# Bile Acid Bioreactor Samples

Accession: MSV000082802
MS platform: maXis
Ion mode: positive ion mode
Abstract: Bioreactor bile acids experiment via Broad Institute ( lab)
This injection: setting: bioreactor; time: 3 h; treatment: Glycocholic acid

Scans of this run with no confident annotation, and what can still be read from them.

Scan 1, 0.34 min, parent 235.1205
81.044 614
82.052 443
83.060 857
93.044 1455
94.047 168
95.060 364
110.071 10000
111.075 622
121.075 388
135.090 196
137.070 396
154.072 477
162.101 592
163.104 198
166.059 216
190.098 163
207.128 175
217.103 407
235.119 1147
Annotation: [M+H]+ of C11H14N4O2, probably Cyclo(his-pro), O=C1C(Cc2cnc[nH]2)N=C(O)C2CCCN12. Likely class: Carboxylic acids and derivatives. This scan alone may not settle the call.
Possible structures for C11H14N4O2 [M+H]+ (probability): 76% Cyclo(his-pro), O=C1C(Cc2cnc[nH]2)N=C(O)C2CCCN12 | 24% something else

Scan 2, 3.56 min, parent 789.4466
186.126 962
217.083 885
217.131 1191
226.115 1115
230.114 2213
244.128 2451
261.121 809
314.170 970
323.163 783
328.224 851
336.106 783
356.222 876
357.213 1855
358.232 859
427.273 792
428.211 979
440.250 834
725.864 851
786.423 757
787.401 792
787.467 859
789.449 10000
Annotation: Ion formula probably C34H70NaO18+. This ion alone may not settle the call.

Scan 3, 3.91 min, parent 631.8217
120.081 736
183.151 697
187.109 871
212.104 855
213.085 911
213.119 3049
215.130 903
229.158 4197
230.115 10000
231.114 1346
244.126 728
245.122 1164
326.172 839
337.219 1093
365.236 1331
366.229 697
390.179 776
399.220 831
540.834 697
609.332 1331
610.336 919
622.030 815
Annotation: Small ions: 120.081 C8H10N+.

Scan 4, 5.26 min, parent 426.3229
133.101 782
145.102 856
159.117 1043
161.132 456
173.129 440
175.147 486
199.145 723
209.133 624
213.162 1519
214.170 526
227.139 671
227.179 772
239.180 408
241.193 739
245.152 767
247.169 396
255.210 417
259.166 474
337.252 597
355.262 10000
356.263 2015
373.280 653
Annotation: Likely formula C24H40O5 ([M+NH4]+, ion C24H44NO5+). Likely class: Steroids and steroid derivatives. This scan alone may not settle the call.
Possible structures for C24H40O5 [M+NH4]+ (probability): 4% 3a,7a,14a-(OH)3-5b-cholanic acid, CC(CCC(=O)O)C1CCC2(O)C3C(O)CC4CC(O)CCC4(C)C3CCC12C | 3% avicholic acid, CC(CCC(=O)O)C1C(O)CC2C3C(O)CC4CC(O)CCC4(C)C3CCC21C | 3% Cygnocholic acid, CC(CCC(=O)O)C1CC(O)C2C3C(O)CC4CC(O)CCC4(C)C3CCC12C | 90% something else
